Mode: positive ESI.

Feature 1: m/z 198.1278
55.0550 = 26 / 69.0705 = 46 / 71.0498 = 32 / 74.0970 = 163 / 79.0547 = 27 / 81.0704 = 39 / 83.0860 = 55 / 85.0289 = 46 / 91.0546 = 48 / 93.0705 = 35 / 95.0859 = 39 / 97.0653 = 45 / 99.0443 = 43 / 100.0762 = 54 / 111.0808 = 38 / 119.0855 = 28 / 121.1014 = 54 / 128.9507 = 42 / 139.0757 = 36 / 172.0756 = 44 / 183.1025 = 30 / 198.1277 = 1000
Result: Best ion formula, uncertain: C14H16N+. RT = 176 s

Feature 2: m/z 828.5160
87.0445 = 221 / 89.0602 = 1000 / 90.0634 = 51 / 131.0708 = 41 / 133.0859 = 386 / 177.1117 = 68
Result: [M+NH4]+ of C36H74O19, probably OCCOCCOCCOCCOCCOCCOCCOCCOCCOCCOCCOCCOCCOCCOCCOCCOCCOCCO. Class: Organooxygen compounds. (p = 0.70). RT = 176 s.
Peak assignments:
87.0445 C4H7O2+
89.0602 C4H9O2+ (piece *CCOCCO)
131.0708 C6H11O3+
133.0859 C6H13O3+ (piece *CCOCCOCCO)
Possible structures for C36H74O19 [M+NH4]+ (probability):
OCCOCCOCCOCCOCCOCCOCCOCCOCCOCCOCCOCCOCCOCCOCCOCCOCCOCCO 0.70
other 0.30

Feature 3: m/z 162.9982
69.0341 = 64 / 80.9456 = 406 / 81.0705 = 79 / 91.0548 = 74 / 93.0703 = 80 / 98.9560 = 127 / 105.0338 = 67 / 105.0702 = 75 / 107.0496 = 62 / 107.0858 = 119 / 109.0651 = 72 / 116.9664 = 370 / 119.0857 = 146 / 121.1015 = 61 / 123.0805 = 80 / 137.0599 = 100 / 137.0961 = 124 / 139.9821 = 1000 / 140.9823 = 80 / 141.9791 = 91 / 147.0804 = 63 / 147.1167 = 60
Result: Reads as inorganic or metal-containing ion. A better scan would help confirm this. (p = 0.78). RT = 177 s

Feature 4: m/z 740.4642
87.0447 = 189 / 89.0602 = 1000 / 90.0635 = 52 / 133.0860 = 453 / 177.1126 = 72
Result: [M+NH4]+ of C32H66O17, probably HO-PEG16-OH, OCCOCCOCCOCCOCCOCCOCCOCCOCCOCCOCCOCCOCCOCCOCCOCCO. Class: Organooxygen compounds. (p = 0.83). RT = 178 s.
Peak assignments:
87.0447 C4H7O2+
89.0602 C4H9O2+ (piece *CCOCCO)
133.0860 C6H13O3+ (piece *CCOCCOCCO)
177.1126 C8H17O4+ (piece *CCOCCOCCOCCO)
Possible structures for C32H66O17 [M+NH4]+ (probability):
HO-PEG16-OH, OCCOCCOCCOCCOCCOCCOCCOCCOCCOCCOCCOCCOCCOCCOCCOCCO 0.83
other 0.17

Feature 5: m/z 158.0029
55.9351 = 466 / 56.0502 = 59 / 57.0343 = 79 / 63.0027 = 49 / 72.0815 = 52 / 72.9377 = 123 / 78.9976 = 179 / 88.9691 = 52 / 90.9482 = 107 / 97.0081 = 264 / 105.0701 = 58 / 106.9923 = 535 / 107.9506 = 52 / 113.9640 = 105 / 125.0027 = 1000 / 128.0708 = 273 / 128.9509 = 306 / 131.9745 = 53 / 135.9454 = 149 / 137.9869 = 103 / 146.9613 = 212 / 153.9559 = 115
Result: Formula: undetermined. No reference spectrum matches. RT = 178 s

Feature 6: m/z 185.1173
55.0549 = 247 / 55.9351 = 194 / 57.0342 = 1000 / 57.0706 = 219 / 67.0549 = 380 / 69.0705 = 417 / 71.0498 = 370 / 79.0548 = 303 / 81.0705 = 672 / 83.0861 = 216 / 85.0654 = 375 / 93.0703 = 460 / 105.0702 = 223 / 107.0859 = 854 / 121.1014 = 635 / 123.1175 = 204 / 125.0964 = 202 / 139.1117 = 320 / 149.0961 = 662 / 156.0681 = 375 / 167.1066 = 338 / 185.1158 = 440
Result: Likely formula C10H16O3 ([M+H]+, ion C10H17O3+). (p = 0.73). RT = 179 s.
Peak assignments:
55.0549 C4H7+
57.0342 C3H5O+
57.0706 C4H9+
67.0549 C5H7+
69.0705 C5H9+
71.0498 C4H7O+
79.0548 C6H7+
81.0705 C6H9+
83.0861 C6H11+
85.0654 C5H9O+
93.0703 C7H9+ loss of C3H8O3
105.0702 C8H9+ loss of C2H8O3
107.0859 C8H11+ loss of C2H6O3
121.1014 C9H13+ loss of CH2O2 + H2O
123.1175 C9H15+ loss of CH2O3
125.0964 C8H13O+ loss of C2H4O2
139.1117 C9H15O+ loss of CH2O2
149.0961 C10H13O+ loss of 2 H2O
167.1066 C10H15O2+ loss of H2O
185.1158 C10H17O3+ (precursor)

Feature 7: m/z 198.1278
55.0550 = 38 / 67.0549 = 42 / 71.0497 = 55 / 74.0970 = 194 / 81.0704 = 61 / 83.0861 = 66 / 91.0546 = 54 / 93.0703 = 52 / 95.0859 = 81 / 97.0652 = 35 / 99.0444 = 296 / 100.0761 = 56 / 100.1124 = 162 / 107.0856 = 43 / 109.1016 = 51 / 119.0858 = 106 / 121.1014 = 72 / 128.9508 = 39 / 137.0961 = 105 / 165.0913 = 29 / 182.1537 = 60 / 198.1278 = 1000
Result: Best ion formula, uncertain: C14H16N+. RT = 182 s

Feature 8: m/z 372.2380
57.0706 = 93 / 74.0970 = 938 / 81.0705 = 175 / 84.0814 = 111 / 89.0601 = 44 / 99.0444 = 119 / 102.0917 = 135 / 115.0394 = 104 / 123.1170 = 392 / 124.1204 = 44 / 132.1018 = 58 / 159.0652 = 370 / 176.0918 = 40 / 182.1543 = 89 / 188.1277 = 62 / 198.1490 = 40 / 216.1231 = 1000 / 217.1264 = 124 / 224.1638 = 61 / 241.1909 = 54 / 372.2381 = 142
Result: Best ion formula, uncertain: C19H34NO6+. (p = 0.72). RT = 182 s.
Peak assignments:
57.0706 C4H9+
74.0970 C4H12N+
81.0705 C6H9+
84.0814 C5H10N+
89.0601 C4H9O2+
99.0444 C5H7O2+
102.0917 C5H12NO+
115.0394 C5H7O3+
123.1170 C9H15+
132.1018 C6H14NO2+
159.0652 C7H11O4+
176.0918 C7H14NO4+
182.1543 C11H20NO+
198.1490 C11H20NO2+
216.1231 C10H18NO4+
372.2381 C19H34NO6+ (precursor)

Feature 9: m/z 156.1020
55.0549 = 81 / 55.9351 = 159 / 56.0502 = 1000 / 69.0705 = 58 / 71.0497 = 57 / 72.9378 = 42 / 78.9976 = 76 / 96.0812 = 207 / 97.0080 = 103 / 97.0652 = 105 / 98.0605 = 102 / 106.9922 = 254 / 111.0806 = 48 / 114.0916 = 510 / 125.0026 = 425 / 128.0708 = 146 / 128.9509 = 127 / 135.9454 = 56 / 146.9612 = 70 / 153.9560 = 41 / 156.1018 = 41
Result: Likely formula C8H13NO2 ([M+H]+, ion C8H14NO2+). (p = 0.85). RT = 182 s.
Peak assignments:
55.0549 C4H7+
56.0502 C3H6N+
69.0705 C5H9+ loss of C3H5NO2
71.0497 C4H7O+ loss of C4H7NO
96.0812 C6H10N+ loss of C2H4O2
97.0652 C6H9O+ loss of C2H5NO
98.0605 C5H8NO+ loss of C3H6O
111.0806 C7H11O+ loss of CH3NO
114.0916 C6H12NO+ loss of C2H2O
128.0708 C6H10NO2+ loss of C2H4
156.1018 C8H14NO2+ (precursor)

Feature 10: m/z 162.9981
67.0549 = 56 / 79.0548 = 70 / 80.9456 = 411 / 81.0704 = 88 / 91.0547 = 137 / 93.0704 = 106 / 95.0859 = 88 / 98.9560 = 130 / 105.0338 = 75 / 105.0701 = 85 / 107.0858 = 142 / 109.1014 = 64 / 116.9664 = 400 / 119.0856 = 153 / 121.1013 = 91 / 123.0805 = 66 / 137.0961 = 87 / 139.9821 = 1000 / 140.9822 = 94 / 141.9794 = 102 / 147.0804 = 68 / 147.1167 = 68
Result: Reads as inorganic or metal-containing ion. A better scan would help confirm this. (p = 0.78). RT = 184 s

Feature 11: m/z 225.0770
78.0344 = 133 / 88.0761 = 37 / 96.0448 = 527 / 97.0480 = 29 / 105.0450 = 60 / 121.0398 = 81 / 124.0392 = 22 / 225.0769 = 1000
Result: Likely formula C12H8N4O ([M+H]+, ion C12H9N4O+). RT = 184 s

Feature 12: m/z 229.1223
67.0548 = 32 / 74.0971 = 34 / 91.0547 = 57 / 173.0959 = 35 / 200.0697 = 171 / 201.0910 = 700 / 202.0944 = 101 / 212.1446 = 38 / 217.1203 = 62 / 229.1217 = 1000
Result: Best ion formula, uncertain: C15H17O2+. (p = 0.89). RT = 184 s.
Peak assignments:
67.0548 C5H7+
91.0547 C7H7+
173.0959 C12H13O+ loss of C3H4O
201.0910 C13H13O2+ loss of C2H4
229.1217 C15H17O2+ (precursor)

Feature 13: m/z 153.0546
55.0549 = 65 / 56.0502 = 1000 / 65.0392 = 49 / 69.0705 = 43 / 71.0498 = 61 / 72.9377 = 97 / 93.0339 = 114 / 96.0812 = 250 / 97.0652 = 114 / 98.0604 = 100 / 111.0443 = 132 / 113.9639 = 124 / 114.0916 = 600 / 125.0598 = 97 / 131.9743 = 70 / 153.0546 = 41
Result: Ion formula C8H9O3+; adduct and structure open. A better scan would help confirm this. Much of the strong signal is not assigned to this ion. RT = 185 s

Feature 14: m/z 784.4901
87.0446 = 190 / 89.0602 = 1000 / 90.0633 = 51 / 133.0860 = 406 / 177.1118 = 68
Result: [M+NH4]+ of C34H70O18, probably HO-PEG17-OH, OCCOCCOCCOCCOCCOCCOCCOCCOCCOCCOCCOCCOCCOCCOCCOCCOCCO. Class: Organooxygen compounds. (p = 0.87). RT = 185 s.
Peak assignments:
87.0446 C4H7O2+
89.0602 C4H9O2+ (piece *CCOCCO)
133.0860 C6H13O3+ (piece *CCOCCOCCO)
177.1118 C8H17O4+ (piece *CCOCCOCCOCCO)
Possible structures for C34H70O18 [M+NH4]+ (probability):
HO-PEG17-OH, OCCOCCOCCOCCOCCOCCOCCOCCOCCOCCOCCOCCOCCOCCOCCOCCOCCO 0.87
other 0.13

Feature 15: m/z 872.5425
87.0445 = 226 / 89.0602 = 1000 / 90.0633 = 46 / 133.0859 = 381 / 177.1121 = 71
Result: [M+NH4]+ of C38H78O20, probably OCCOCCOCCOCCOCCOCCOCCOCCOCCOCCOCCOCCOCCOCCOCCOCCOCCOCCOCCO. Class: Organooxygen compounds. (p = 0.73). RT = 185 s.
Peak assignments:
87.0445 C4H7O2+
89.0602 C4H9O2+ (piece *CCOCCO)
133.0859 C6H13O3+ (piece *CCOCCOCCO)
177.1121 C8H17O4+ (piece *CCOCCOCCOCCO)
Possible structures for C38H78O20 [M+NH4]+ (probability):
OCCOCCOCCOCCOCCOCCOCCOCCOCCOCCOCCOCCOCCOCCOCCOCCOCCOCCOCCO 0.73
other 0.27

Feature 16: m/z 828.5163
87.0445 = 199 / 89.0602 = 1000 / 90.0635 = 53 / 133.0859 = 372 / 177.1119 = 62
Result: [M+NH4]+ of C36H74O19, probably OCCOCCOCCOCCOCCOCCOCCOCCOCCOCCOCCOCCOCCOCCOCCOCCOCCOCCO. Class: Organooxygen compounds. (p = 0.70). RT = 187 s.
Peak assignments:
87.0445 C4H7O2+
89.0602 C4H9O2+ (piece *CCOCCO)
133.0859 C6H13O3+ (piece *CCOCCOCCO)
177.1119 C8H17O4+ (piece *CCOCCOCCOCCO)
Possible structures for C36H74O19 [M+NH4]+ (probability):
OCCOCCOCCOCCOCCOCCOCCOCCOCCOCCOCCOCCOCCOCCOCCOCCOCCOCCO 0.70
other 0.30

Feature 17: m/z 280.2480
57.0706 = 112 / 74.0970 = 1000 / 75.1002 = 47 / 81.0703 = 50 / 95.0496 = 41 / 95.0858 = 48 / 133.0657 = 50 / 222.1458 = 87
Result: Best ion formula, uncertain: C14H34NO4+. (p = 0.51). RT = 189 s.
Peak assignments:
57.0706 C4H9+
74.0970 C4H12N+
81.0703 C6H9+
95.0496 C6H7O+
95.0858 C7H11+

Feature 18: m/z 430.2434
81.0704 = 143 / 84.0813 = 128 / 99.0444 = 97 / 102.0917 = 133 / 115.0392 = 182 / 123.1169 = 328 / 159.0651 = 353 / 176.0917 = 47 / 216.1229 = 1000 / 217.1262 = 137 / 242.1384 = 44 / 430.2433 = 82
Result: [M+H]+ of C21H35NO8, probably COC(=O)CCC(=O)OCCN1C(C)(C)CC(OC(=O)CCC(=O)OC)CC1(C)C. Class: Carboxylic acids and derivatives. (p = 0.78). RT = 189 s.
Peak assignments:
81.0704 C6H9+
84.0813 C5H10N+ tetrahydropyridinium (piperidine type)
99.0444 C5H7O2+
102.0917 C5H12NO+
115.0392 C5H7O3+ (piece *C(=O)CCC(=O)OC)
123.1169 C9H15+
159.0651 C7H11O4+ (piece *CCOC(=O)CCC(=O)OC)
176.0917 C7H14NO4+
216.1229 C10H18NO4+
430.2433 C21H36NO8+ (precursor)
Possible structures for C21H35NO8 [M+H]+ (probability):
COC(=O)CCC(=O)OCCN1C(C)(C)CC(OC(=O)CCC(=O)OC)CC1(C)C 0.78
other 0.22

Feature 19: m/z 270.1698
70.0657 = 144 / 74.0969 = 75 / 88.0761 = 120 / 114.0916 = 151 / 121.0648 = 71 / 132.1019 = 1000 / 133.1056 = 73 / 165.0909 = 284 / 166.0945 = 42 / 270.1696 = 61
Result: Likely formula C14H23NO4 ([M+H]+, ion C14H24NO4+). (p = 0.84). RT = 189 s.
Peak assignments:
70.0657 C4H8N+
74.0969 C4H12N+
88.0761 C4H10NO+
114.0916 C6H12NO+
121.0648 C8H9O+
132.1019 C6H14NO2+
165.0909 C10H13O2+
270.1696 C14H24NO4+ (precursor)

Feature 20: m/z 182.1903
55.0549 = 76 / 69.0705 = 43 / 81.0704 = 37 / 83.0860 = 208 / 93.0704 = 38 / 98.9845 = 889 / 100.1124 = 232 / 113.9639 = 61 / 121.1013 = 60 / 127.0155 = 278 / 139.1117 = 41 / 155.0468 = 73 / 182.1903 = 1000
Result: Ion formula C12H24N+; adduct and structure open. RT = 190 s

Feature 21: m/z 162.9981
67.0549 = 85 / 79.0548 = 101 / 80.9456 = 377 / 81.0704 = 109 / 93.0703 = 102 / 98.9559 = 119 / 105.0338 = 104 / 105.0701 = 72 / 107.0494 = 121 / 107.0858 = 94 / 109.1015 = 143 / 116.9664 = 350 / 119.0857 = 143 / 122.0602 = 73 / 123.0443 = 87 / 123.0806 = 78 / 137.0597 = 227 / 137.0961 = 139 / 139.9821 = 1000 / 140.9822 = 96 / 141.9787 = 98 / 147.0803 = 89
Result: Reads as inorganic or metal-containing ion. A better scan would help confirm this. (p = 0.78). RT = 190 s

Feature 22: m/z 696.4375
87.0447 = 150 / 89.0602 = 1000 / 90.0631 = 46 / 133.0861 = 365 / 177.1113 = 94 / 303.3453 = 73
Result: [M+NH4]+ of C30H62O16, probably HO-PEG15-OH, OCCOCCOCCOCCOCCOCCOCCOCCOCCOCCOCCOCCOCCOCCOCCO. Class: Organooxygen compounds. (p = 0.88). RT = 191 s.
Peak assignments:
87.0447 C4H7O2+
89.0602 C4H9O2+ (piece *CCOCCO)
133.0861 C6H13O3+ (piece *CCOCCOCCO)
Possible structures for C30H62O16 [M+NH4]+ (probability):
HO-PEG15-OH, OCCOCCOCCOCCOCCOCCOCCOCCOCCOCCOCCOCCOCCOCCOCCO 0.88
other 0.12

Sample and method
Source given for the study: environmental samples
MS platform: Q Exactive HF
Preparation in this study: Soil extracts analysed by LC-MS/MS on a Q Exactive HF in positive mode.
Setting: forest
Method: positive mode LC-MS/MS, Q Exactive HF
Material: forest soil
Project: Tuebingen Forest Soil Meta-Metabolome
Accession: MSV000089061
